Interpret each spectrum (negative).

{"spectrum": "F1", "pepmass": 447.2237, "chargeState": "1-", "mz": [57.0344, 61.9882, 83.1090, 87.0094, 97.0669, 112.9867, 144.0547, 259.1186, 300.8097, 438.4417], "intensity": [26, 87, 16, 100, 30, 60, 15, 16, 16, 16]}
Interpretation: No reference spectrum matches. No confident formula. Small ions: 87.0094 C3H3O3-, 57.0344 C3H5O-. The spectrum may be mixed. Observed at 4.9 min. CE 30.

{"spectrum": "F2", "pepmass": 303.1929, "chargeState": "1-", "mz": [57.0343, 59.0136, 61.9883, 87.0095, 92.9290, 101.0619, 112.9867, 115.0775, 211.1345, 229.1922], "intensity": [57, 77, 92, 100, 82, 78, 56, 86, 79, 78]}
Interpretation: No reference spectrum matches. No confident formula. Losses from the precursor: C2H2O3 to 229.1922. Small ions: 87.0095 C3H3O3-, 59.0136 C2H3O2-, 57.0343 C3H5O-. The spectrum may be mixed. Observed at 2.1 min. CE 30.

{"spectrum": "F3", "pepmass": 253.1812, "chargeState": "1-", "mz": [87.0094, 121.0305, 209.1553, 212.9987, 232.9849, 253.1812], "intensity": [1, 2, 10, 1, 1, 100], "ann": ["C3H3O3-", "C7H5O2-", "C13H21O2- (C2H4O lost)", "", "", "C15H25O3- precursor"]}
Interpretation: Likely formula C15H26O3 ([M-H]-, ion C15H25O3-). Observed at 2.4 min. CE 30.
Chance of each structure for C15H26O3 [M-H]-: Gloeosteretriol, CC1C(O)CC2(O)CC3(O)CC(C)(C)CC3C12C: 0.19 | something else: 0.81

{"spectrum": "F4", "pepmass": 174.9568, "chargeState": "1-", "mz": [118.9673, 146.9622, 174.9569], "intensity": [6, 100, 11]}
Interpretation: Likely inorganic or metal-containing ion. Observed at 7.4 min. CE 30.

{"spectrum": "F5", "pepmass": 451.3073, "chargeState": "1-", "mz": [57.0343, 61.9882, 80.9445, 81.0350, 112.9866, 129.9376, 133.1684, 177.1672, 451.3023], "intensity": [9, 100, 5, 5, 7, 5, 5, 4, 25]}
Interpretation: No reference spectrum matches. No confident formula. Small ions: 81.0350 C5H5O-, 57.0343 C3H5O-. Observed at 6.9 min. CE 30.

{"spectrum": "F6", "pepmass": 429.2864, "chargeState": "1-", "mz": [61.9882, 81.0350, 83.0507, 87.0095, 112.9867, 127.0413, 145.0516, 201.0775, 219.0880, 227.2024], "intensity": [4, 6, 100, 5, 22, 5, 25, 6, 9, 29], "ann": ["", "C5H5O-", "C5H7O-", "C3H3O3-", "", "", "C6H9O4-", "C9H13O5-", "C9H15O6-", "C14H27O2-"]}
Interpretation: Best ion formula, uncertain: C23H41O7-. Observed at 5.1 min. CE 30.

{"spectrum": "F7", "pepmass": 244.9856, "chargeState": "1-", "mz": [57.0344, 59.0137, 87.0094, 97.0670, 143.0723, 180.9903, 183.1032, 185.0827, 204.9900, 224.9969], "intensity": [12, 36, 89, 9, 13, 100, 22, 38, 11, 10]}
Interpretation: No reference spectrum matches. No confident formula. Small ions: 87.0094 C3H3O3-, 59.0137 C2H3O2-. The spectrum may be mixed. Observed at 6.6 min. CE 30.

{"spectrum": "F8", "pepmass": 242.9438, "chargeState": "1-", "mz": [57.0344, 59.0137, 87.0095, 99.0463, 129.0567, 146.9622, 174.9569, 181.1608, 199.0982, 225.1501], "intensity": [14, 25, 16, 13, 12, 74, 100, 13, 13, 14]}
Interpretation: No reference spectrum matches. No confident formula. Small ions: 59.0137 C2H3O2-. The spectrum may be mixed. Observed at 5.7 min. CE 30.

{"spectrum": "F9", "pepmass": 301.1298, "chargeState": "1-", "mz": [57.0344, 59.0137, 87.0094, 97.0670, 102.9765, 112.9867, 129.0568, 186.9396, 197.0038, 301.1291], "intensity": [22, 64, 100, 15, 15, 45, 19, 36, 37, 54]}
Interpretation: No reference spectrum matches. No confident formula. Small ions: 87.0094 C3H3O3-, 59.0137 C2H3O2-, 57.0344 C3H5O-. Observed at 5.6 min. CE 30.

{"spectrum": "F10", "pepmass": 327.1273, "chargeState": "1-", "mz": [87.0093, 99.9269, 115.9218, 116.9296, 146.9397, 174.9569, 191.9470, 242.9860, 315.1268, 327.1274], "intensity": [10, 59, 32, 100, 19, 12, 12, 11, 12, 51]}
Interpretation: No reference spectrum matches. No confident formula. Small ions: 87.0093 C3H3O3-. Observed at 6.5 min. CE 30.

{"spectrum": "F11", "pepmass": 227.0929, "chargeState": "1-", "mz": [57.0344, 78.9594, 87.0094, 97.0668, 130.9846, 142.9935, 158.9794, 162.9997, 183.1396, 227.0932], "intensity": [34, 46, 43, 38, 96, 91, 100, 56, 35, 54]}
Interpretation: Best ion formula, uncertain: C11H15O5-. This ion alone may not settle the call. Much of the strong signal is not assigned to this ion. The spectrum may be mixed. Observed at 0.8 min. CE 30.

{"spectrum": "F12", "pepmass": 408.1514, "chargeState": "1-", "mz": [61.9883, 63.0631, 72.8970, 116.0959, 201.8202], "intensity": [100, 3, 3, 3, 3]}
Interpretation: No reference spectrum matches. Formula candidates: C16H26NO11- (59% of fragment height). Observed at 5.6 min. CE 30.

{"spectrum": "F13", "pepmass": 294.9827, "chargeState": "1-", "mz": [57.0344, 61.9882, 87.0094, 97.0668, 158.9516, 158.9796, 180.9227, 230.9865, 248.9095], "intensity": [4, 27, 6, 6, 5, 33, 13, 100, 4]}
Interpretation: Likely inorganic or metal-containing ion. Observed at 1.6 min. CE 30.

{"spectrum": "F14", "pepmass": 313.1660, "chargeState": "1-", "mz": [57.0344, 59.0137, 61.9882, 83.0507, 87.0095, 129.0568, 199.0984, 223.1710, 267.1602, 313.1658], "intensity": [23, 100, 76, 40, 88, 27, 23, 44, 49, 66], "ann": ["C3H5O-", "C2H3O2-", "", "C5H7O-", "C3H3O3-", "C6H9O3-", "C10H15O4-", "C14H23O2- (C2H2O4 lost)", "C15H23O4- (CH2O2 lost)", "C16H25O6- precursor"]}
Interpretation: Best ion formula, uncertain: C16H25O6-. Observed at 2.2 min. CE 30.

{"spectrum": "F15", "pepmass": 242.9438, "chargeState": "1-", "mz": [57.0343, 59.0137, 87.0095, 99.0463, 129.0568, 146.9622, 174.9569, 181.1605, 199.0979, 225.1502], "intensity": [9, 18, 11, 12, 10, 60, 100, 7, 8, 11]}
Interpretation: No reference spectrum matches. No confident formula. Small ions: 59.0137 C2H3O2-. The spectrum may be mixed. Observed at 1.4 min. CE 30.

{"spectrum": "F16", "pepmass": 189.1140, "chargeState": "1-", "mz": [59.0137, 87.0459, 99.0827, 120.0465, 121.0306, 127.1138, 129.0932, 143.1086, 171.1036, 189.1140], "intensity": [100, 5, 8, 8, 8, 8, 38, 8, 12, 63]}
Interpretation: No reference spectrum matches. No confident formula. Losses from the precursor: H2O to 171.1036, C2H4O2 to 129.0932. Small ions: 171.1036 C9H15O3-, 143.1086 C8H15O2-, 87.0459 C4H7O2-, 59.0137 C2H3O2-. Observed at 2.1 min. CE 30.

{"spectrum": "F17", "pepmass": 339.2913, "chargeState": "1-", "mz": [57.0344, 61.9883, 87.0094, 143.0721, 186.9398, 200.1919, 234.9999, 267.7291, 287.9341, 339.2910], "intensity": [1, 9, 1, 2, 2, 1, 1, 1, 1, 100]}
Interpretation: Best ion formula, uncertain: C21H39O3-. Observed at 4.2 min. CE 30.

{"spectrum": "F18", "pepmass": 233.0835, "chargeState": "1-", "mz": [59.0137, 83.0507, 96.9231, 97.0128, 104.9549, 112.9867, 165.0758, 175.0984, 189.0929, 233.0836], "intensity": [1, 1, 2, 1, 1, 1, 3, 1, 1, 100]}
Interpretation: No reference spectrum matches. No confident formula. Small ions: 83.0507 C5H7O-, 59.0137 C2H3O2-. The spectrum may be mixed. Observed at 1.9 min. CE 30.

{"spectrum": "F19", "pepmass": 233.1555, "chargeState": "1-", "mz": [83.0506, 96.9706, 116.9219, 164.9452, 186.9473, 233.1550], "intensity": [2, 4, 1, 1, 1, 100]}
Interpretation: Best ion formula, uncertain: C15H21O2-. Observed at 0.1 min. CE 30.

{"spectrum": "F20", "pepmass": 341.1607, "chargeState": "1-", "mz": [59.0137, 83.0507, 87.0095, 145.0879, 216.9899, 236.9958, 295.2285, 309.2078, 323.2236, 341.1602], "intensity": [17, 30, 36, 100, 38, 89, 16, 47, 18, 17], "ann": ["C2H3O2-", "C5H7O-", "C3H3O3-", "C7H13O3-", "", "", "", "", "", "C17H25O7- precursor"]}
Interpretation: Best ion formula, uncertain: C17H25O7-. The spectrum may be mixed. Observed at 2.5 min. CE 30.

{"spectrum": "F21", "pepmass": 271.2280, "chargeState": "1-", "mz": [57.0343, 59.0137, 87.0094, 97.0669, 99.0461, 183.1034, 186.9995, 227.1294, 253.2180, 271.2280], "intensity": [1, 4, 4, 2, 1, 2, 1, 1, 1, 100], "ann": ["C3H5O-", "C2H3O2-", "C3H3O3-", "C6H9O-", "C5H7O2-", "", "", "", "C16H29O2- (H2O lost)", "C16H31O3- precursor"]}
Interpretation: Ion formula C16H31O3-; adduct and structure open. This scan alone may not settle the call. Observed at 2.8 min. CE 30.

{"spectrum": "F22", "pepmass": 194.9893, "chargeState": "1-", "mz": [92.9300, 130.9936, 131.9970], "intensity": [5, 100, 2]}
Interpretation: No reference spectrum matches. Formula candidates: C5H8O4PS- (65% of fragment height). Observed at 3.0 min. CE 30.

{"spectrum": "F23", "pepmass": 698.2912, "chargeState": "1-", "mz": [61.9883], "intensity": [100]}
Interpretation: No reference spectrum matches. Formula candidates: C39H44N3O7S- (56% of fragment height). Observed at 4.4 min. CE 30.

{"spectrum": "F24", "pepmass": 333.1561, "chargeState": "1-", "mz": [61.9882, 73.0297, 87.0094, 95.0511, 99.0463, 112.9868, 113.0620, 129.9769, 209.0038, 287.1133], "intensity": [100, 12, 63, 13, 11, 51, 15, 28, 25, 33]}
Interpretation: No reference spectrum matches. No confident formula. Losses from the precursor: C2H6O to 287.1133. Small ions: 87.0094 C3H3O3-, 73.0297 C3H5O2-. The spectrum may be mixed. Observed at 3.8 min. CE 30.

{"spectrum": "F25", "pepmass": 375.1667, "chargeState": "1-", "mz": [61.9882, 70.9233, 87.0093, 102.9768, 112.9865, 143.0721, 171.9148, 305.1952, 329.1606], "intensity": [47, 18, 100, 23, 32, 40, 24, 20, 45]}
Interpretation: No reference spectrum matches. No confident formula. Losses from the precursor: CH2O2 to 329.1606. Small ions: 143.0721 C7H11O3-, 87.0093 C3H3O3-. Observed at 0.3 min. CE 30.

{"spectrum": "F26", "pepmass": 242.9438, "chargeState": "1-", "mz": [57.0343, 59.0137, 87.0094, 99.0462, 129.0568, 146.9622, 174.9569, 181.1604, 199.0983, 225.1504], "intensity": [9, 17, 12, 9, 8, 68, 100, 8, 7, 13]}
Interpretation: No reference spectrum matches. No confident formula. Small ions: 59.0137 C2H3O2-. The spectrum may be mixed. Observed at 0.7 min. CE 30.

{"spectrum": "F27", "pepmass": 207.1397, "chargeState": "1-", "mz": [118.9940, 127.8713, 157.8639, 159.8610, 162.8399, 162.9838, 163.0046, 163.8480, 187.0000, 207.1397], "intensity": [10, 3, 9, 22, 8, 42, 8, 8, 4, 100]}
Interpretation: Best ion formula, uncertain: C13H19O2-. The call may need more than this one scan. Observed at 3.8 min. CE 30.

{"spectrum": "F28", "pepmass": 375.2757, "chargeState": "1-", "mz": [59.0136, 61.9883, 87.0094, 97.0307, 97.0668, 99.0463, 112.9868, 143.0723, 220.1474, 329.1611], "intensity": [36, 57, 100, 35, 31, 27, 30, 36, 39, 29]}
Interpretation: Best ion formula, uncertain: C20H39O6-. The spectrum may be mixed. Observed at 7.3 min. CE 30.

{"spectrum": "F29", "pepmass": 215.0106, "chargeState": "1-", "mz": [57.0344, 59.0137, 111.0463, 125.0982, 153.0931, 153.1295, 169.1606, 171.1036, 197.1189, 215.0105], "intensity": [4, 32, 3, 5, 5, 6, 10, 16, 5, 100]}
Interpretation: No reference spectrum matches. No confident formula. Small ions: 59.0137 C2H3O2-, 57.0344 C3H5O-. The spectrum may be mixed. Observed at 2.8 min. CE 30.

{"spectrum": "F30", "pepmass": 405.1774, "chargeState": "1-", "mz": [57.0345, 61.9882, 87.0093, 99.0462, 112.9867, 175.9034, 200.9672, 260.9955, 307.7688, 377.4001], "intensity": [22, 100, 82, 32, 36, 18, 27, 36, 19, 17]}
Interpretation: Best ion formula, uncertain: C18H29O10-. The call may need more than this one scan. Observed at 3.3 min. CE 30.

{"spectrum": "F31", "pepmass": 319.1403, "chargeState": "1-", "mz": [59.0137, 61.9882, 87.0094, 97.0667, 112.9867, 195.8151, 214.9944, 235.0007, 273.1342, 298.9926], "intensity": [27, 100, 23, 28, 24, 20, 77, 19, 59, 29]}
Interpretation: Best ion formula, uncertain: C14H23O8-. This ion alone may not settle the call. Much of the strong signal is not assigned to this ion. Observed at 6.8 min. CE 30.

{"spectrum": "F32", "pepmass": 257.1035, "chargeState": "1-", "mz": [57.0343, 59.0136, 78.9594, 87.0095, 97.0669, 137.0618, 155.0722, 210.9501, 228.9606, 257.1032], "intensity": [57, 61, 68, 100, 38, 33, 39, 51, 32, 88], "ann": ["C3H5O-", "C2H3O2-", "", "C3H3O3-", "C6H9O-", "C8H9O2-", "C8H11O3-", "", "", "C12H17O6- precursor"]}
Interpretation: Best ion formula, uncertain: C12H17O6-. This ion alone may not settle the call. The spectrum may be mixed. Observed at 2.4 min. CE 30.

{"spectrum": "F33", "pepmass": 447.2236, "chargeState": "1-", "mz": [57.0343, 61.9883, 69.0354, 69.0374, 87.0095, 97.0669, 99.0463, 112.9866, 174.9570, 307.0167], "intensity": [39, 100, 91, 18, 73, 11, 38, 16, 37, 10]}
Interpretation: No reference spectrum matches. No confident formula. Small ions: 87.0095 C3H3O3-, 57.0343 C3H5O-. The spectrum may be mixed. Observed at 7.3 min. CE 30.

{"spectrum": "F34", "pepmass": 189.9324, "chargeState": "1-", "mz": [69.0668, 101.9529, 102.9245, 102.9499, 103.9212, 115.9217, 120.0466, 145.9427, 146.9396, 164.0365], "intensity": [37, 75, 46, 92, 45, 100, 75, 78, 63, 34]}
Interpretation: Likely inorganic or metal-containing ion. The spectrum may be mixed. Observed at 6.7 min. CE 30.

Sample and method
Organism: Homo sapiens
Mass spectrometer: Thermo Q Exactive Orbitrap
Extract: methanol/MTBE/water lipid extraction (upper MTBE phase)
Material: pancreatic cancer cells
Strain: MiaPaCa-2
This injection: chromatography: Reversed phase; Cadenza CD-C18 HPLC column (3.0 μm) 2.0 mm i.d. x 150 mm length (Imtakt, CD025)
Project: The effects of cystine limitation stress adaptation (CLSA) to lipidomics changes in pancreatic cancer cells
